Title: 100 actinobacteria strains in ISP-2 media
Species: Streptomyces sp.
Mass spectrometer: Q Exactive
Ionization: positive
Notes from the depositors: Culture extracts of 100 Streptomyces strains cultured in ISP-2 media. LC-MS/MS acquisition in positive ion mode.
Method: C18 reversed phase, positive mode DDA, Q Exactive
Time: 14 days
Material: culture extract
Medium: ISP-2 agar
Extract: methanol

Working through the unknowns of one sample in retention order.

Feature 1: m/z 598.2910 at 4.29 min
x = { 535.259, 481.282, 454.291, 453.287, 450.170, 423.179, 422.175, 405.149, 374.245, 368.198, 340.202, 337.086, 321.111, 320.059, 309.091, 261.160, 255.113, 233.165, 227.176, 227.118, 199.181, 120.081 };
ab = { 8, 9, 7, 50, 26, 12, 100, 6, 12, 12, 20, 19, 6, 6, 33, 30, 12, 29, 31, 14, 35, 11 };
ion = ["C26H39N4O6S+ (CH5NO2 lost)", "", "", "", "C21H28N3O6S+", "", "C20H28N3O5S+", "C20H25N2O5S+", "C21H32N3O3+", "", "", "C15H17N2O5S+", "", "", "", "C15H21N2O2+", "", "C14H21N2O+", "C12H23N2O2+", "", "C11H23N2O+", ""]
What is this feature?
Ion C27H44N5O8S+, likely [M+NH4]+ of C27H40N4O8S; structure open. Likely class: Carboxylic acids and derivatives. Estimated probability 0.85.

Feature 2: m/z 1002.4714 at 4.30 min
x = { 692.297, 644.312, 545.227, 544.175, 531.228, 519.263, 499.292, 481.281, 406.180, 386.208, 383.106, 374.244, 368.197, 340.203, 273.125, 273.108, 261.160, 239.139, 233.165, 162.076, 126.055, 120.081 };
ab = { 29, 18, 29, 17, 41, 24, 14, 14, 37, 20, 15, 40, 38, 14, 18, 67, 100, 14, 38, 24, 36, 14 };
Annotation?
By mass alone: 126.055 C6H8NO2+. No confident formula. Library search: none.

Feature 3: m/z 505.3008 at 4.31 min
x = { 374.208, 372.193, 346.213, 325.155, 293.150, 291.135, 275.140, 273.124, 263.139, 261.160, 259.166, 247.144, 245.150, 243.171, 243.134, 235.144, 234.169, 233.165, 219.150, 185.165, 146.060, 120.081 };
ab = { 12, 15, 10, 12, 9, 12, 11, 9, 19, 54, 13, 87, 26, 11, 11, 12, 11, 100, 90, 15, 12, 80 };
ion = ["C20H28N3O4+", "C20H26N3O4+", "C19H28N3O3+", "", "C15H21N2O4+", "C15H19N2O4+", "C15H19N2O3+", "C15H17N2O3+", "C14H19N2O3+", "C15H21N2O2+", "C12H23N2O4+", "C14H19N2O2+", "C11H21N2O4+", "C12H23N2O3+", "C11H19N2O4+", "C13H19N2O2+", "", "C14H21N2O+", "C13H19N2O+", "C10H21N2O+", "C9H8NO+", ""]
Which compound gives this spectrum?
Ion C26H41N4O6+, likely [M+H]+ of C26H40N4O6; structure open. Estimated probability 0.87.

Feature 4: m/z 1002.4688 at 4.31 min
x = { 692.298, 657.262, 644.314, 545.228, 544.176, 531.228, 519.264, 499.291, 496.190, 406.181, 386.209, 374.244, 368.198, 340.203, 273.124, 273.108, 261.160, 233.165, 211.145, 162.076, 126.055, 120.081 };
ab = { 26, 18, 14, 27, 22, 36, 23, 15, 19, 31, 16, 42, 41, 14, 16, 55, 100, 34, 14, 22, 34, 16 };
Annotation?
By mass alone: 126.055 C6H8NO2+. No confident formula. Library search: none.

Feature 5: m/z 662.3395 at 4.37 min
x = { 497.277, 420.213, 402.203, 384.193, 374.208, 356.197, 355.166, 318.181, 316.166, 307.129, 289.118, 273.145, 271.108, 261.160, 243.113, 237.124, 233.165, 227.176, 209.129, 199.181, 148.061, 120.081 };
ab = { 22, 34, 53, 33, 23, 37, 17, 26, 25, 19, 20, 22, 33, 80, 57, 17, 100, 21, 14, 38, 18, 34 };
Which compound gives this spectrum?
No confident formula. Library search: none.

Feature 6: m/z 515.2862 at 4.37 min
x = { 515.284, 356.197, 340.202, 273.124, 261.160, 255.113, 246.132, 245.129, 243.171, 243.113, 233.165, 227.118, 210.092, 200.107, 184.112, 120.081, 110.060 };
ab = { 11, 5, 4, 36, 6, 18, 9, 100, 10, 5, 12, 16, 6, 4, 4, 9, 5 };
ion = ["C27H39N4O6+ precursor", "C20H26N3O3+", "C20H26N3O2+", "C15H17N2O3+", "C15H21N2O2+", "C15H15N2O2+", "", "C14H17N2O2+", "C12H23N2O3+", "C14H15N2O2+", "C14H21N2O+", "C14H15N2O+", "C14H12NO+", "C13H14NO+", "C13H14N+", "", "C6H8NO+"]
What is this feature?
Ion C27H39N4O6+, likely [M+H]+ of C27H38N4O6; structure open. Likely class: Carboxylic acids and derivatives. Estimated probability 0.86.

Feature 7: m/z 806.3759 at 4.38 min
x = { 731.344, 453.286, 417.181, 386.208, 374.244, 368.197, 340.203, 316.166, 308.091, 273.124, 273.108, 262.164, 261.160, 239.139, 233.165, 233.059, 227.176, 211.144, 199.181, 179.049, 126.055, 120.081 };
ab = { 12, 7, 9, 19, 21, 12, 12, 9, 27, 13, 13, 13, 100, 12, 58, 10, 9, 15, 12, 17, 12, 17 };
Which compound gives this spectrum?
Neutral losses: C2H5NO2 to 731.344. By mass alone: 126.055 C6H8NO2+. No confident formula. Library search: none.

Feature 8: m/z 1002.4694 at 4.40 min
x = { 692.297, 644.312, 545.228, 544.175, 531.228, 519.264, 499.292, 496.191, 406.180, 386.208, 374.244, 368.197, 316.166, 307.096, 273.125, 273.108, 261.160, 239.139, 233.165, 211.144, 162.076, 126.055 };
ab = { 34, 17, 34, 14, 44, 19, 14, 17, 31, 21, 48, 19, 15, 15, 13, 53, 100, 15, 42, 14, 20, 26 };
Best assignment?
By mass alone: 126.055 C6H8NO2+. No confident formula. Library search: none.

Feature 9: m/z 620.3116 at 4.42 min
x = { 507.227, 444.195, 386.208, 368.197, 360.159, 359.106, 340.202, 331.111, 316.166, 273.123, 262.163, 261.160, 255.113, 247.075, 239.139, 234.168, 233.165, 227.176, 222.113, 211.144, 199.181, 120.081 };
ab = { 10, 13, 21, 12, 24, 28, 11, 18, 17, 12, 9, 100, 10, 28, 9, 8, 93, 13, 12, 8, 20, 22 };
ion = ["C24H35N4O6S+", "C23H30N3O4S+", "", "", "C15H26N3O5S+", "C18H19N2O4S+", "", "", "", "", "", "C15H21N2O2+", "", "", "C12H19N2O3+", "", "C14H21N2O+", "C12H23N2O2+", "C12H16NO3+", "C11H19N2O2+", "C11H23N2O+", ""]
Annotation?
Ion C30H46N5O7S+, likely [M+H]+ of C30H45N5O7S; structure open. Estimated probability 0.87.

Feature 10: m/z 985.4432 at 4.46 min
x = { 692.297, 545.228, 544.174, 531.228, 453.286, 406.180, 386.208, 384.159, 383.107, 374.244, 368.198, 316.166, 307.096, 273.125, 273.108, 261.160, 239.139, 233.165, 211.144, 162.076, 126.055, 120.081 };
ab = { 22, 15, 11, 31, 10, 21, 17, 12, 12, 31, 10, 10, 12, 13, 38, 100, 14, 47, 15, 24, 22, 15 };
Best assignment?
By mass alone: 126.055 C6H8NO2+. No confident formula. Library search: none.

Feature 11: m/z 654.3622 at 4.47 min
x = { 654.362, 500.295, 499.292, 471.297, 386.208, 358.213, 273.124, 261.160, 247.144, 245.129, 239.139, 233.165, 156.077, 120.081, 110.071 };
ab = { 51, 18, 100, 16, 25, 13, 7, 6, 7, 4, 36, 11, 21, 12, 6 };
ion = ["C33H48N7O7+ precursor", "", "C27H39N4O5+", "C26H39N4O4+", "", "C20H28N3O3+", "C15H17N2O3+", "C15H21N2O2+", "C14H19N2O2+", "C14H17N2O2+", "C12H19N2O3+", "C14H21N2O+", "C6H10N3O2+", "", "C5H8N3+"]
What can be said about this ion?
Ion C33H48N7O7+, likely [M+H]+ of C33H47N7O7; structure open. Estimated probability 0.86.

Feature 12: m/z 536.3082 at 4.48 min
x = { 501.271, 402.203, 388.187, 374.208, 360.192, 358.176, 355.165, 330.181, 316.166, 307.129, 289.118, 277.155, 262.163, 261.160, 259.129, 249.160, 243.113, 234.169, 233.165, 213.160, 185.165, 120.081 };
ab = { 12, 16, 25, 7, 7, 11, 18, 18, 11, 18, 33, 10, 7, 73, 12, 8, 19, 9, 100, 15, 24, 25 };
ion = ["C26H37N4O6+ (H2O + NH3 lost)", "C21H28N3O5+", "C20H26N3O5+", "C20H28N3O4+", "C19H26N3O4+", "C19H24N3O4+", "", "C18H24N3O3+", "C17H22N3O3+", "C15H19N2O5+", "C15H17N2O4+", "C15H21N2O3+", "", "C15H21N2O2+", "C11H19N2O5+", "C14H21N2O2+", "C14H15N2O2+", "", "C14H21N2O+", "C11H21N2O2+", "C10H21N2O+", ""]
Best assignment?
Ion C26H42N5O7+, likely [M+NH4]+ of C26H38N4O7; structure open. Estimated probability 0.90.

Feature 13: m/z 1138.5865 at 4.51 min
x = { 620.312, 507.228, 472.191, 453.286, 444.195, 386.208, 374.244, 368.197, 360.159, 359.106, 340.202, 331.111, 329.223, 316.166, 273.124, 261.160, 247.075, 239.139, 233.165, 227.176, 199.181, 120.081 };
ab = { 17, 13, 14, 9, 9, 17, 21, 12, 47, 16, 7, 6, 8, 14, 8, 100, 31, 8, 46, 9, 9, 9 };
ion = ["", "", "", "", "", "C21H28N3O4+", "C21H32N3O3+", "C21H26N3O3+", "C23H22NO3+", "", "C20H26N3O2+", "C25H15O+", "C20H29N2O2+", "C17H22N3O3+", "C15H17N2O3+", "C15H21N2O2+", "C17H11O2+", "C12H19N2O3+", "C14H21N2O+", "C12H23N2O2+", "C11H23N2O+", ""]
Identity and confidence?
[2M+NH4]+ of C29H40N2O9; a weak lead is Geldanamycin, COc1c(O)cc2c(O)c1C=C(C)CC(OC)C(O)C(C)C=C(C)C(OC(N)=O)C(OC)C=CC=C(C)C(=O)N2 or something close to it. Another ion of the same compound would help confirm this. Estimated probability 0.66.

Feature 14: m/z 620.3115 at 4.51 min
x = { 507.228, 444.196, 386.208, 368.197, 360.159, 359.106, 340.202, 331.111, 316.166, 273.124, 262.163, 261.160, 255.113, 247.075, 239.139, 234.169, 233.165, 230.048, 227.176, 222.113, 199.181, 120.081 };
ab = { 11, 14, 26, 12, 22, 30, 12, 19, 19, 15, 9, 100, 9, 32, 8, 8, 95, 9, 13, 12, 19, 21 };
ion = ["C24H35N4O6S+", "C23H30N3O4S+", "", "", "C15H26N3O5S+", "C18H19N2O4S+", "", "", "", "", "", "C15H21N2O2+", "", "", "C12H19N2O3+", "", "C14H21N2O+", "", "C12H23N2O2+", "C12H16NO3+", "C11H23N2O+", ""]
What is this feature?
Ion C30H46N5O7S+, likely [M+H]+ of C30H45N5O7S; structure open. Estimated probability 0.87.

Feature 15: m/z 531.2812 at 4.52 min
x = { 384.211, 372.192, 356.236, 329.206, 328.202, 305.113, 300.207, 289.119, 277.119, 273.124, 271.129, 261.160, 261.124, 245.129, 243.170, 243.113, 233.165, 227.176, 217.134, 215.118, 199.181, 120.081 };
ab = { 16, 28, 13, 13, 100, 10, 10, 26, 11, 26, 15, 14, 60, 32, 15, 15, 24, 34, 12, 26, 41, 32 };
ion = ["C18H30N3O6+", "C20H26N3O4+", "C26H30N+", "", "C19H26N3O2+", "C15H17N2O5+", "C18H26N3O+", "C15H17N2O4+", "C14H17N2O4+", "C15H17N2O3+", "C12H19N2O5+", "C15H21N2O2+", "C14H17N2O3+", "C14H17N2O2+", "C12H23N2O3+", "C14H15N2O2+", "C14H21N2O+", "C12H23N2O2+", "C13H17N2O+", "C13H15N2O+", "C11H23N2O+", ""]
What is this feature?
Ion C27H39N4O7+, likely [M+H]+ of C27H38N4O7; structure open. Estimated probability 0.86.

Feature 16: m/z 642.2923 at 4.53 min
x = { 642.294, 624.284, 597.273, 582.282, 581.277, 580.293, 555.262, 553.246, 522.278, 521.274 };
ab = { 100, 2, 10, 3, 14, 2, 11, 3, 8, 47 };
ion = ["C30H45N5NaO7S+ precursor", "C30H43N5NaO6S+ (H2O lost)", "C29H42N4NaO6S+ (CH3NO lost)", "", "C29H42N4NaO5S+ (CH3NO2 lost)", "C29H43N5NaO4S+ (CH2O3 lost)", "", "", "", ""]
Which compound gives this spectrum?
Ion C30H45N5NaO7S+, likely [M+Na]+ of C30H45N5O7S; structure open. Another ion of the same compound would help confirm this. Estimated probability 0.81.

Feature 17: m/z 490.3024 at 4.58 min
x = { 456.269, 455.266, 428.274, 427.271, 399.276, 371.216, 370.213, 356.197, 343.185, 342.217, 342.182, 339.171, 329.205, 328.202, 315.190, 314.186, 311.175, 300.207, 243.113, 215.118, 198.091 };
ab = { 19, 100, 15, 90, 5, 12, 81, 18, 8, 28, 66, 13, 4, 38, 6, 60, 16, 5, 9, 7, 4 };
ion = ["", "C25H35N4O4+ (H2O + NH3 lost)", "", "C24H35N4O3+ (CH5NO2 lost)", "C23H35N4O2+ (C2H5NO3 lost)", "", "C21H28N3O3+", "C20H26N3O3+", "", "C20H28N3O2+", "C19H24N3O3+", "", "", "C19H26N3O2+", "", "C18H24N3O2+", "C19H23N2O2+", "C18H26N3O+", "C14H15N2O2+", "C13H15N2O+", "C13H12NO+"]
Annotation?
Ion C25H40N5O5+, likely [M+NH4]+ of C25H36N4O5; structure open. Estimated probability 0.84.

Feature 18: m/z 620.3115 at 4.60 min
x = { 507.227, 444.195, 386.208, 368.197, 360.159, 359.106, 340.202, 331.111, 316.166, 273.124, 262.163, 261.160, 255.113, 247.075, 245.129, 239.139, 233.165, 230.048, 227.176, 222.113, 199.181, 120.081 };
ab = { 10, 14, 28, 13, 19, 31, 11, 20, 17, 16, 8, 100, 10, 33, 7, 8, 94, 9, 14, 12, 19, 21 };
ion = ["C24H35N4O6S+", "C23H30N3O4S+", "", "", "C15H26N3O5S+", "C18H19N2O4S+", "", "", "", "", "", "C15H21N2O2+", "", "", "C14H17N2O2+", "C12H19N2O3+", "C14H21N2O+", "", "C12H23N2O2+", "C12H16NO3+", "C11H23N2O+", ""]
What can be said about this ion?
Ion C30H46N5O7S+, likely [M+H]+ of C30H45N5O7S; structure open. Estimated probability 0.87.

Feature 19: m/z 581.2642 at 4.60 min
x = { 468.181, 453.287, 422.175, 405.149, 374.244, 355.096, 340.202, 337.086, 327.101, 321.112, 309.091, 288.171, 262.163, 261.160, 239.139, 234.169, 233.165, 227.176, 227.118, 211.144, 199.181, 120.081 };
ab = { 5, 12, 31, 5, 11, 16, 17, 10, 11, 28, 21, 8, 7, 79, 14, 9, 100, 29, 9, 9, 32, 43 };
ion = ["C21H30N3O7S+", "", "C20H28N3O5S+", "C20H25N2O5S+", "C21H32N3O3+", "C15H19N2O6S+", "C20H26N3O2+", "C15H17N2O5S+", "C14H19N2O5S+", "C12H21N2O6S+", "", "C16H22N3O2+", "", "C15H21N2O2+", "C12H19N2O3+", "", "C14H21N2O+", "C12H23N2O2+", "", "C11H19N2O2+", "C11H23N2O+", ""]
Identity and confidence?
[M+H]+ of C27H40N4O8S; a weak lead is CCC(C)C1N=C(O)C(Cc2ccccc2)N=C(O)C(C(CS(=O)(=O)O)C(C)=O)N=C(O)C(C(C)CC)N=C1O or something close to it. Likely class: Carboxylic acids and derivatives. Estimated probability 0.50.
Structure candidates for C27H40N4O8S [M+H]+, most likely first: CCC(C)C1N=C(O)C(Cc2ccccc2)N=C(O)C(C(CS(=O)(=O)O)C(C)=O)N=C(O)C(C(C)CC)N=C1O 0.29; not listed 0.71

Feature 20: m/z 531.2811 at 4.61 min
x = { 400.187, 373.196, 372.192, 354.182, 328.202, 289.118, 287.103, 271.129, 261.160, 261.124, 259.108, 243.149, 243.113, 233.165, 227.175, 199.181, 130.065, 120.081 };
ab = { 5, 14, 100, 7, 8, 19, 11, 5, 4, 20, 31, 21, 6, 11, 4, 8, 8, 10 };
ion = ["C21H26N3O5+", "", "C20H26N3O4+", "C20H24N3O3+", "C19H26N3O2+", "C15H17N2O4+", "C15H15N2O4+", "C12H19N2O5+", "C15H21N2O2+", "C14H17N2O3+", "C14H15N2O3+", "C15H19N2O+", "C14H15N2O2+", "C14H21N2O+", "C12H23N2O2+", "C11H23N2O+", "C9H8N+", ""]
Identity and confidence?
Ion C27H39N4O7+, likely [M+H]+ of C27H38N4O7; structure open. Estimated probability 0.71.

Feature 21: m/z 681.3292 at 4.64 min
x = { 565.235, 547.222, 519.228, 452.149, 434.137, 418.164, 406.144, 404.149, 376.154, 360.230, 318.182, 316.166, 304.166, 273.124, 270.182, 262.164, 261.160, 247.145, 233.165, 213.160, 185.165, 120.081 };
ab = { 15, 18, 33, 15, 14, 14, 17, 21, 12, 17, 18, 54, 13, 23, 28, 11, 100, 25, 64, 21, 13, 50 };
ion = ["C34H33N2O6+", "C34H31N2O5+", "C33H31N2O4+", "C28H22NO5+", "C28H20NO4+", "C25H24NO5+", "C27H20NO3+", "C24H22NO5+", "C23H22NO4+", "", "C17H24N3O3+", "C17H22N3O3+", "C16H22N3O3+", "C15H17N2O3+", "C13H24N3O3+", "", "C15H21N2O2+", "C14H19N2O2+", "C14H21N2O+", "C11H21N2O2+", "C10H21N2O+", ""]
Best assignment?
Ion formula probably C39H45N4O7+. Estimated probability 0.56.

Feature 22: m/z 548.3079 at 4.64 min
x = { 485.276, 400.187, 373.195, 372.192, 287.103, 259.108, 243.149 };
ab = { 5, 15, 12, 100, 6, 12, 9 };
ion = ["C26H37N4O5+ (CH5NO2 lost)", "C21H26N3O5+", "", "C20H26N3O4+", "C15H15N2O4+", "C14H15N2O3+", "C15H19N2O+"]
Annotation?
Ion C27H42N5O7+, likely [M+NH4]+ of C27H38N4O7; structure open. Estimated probability 0.86.
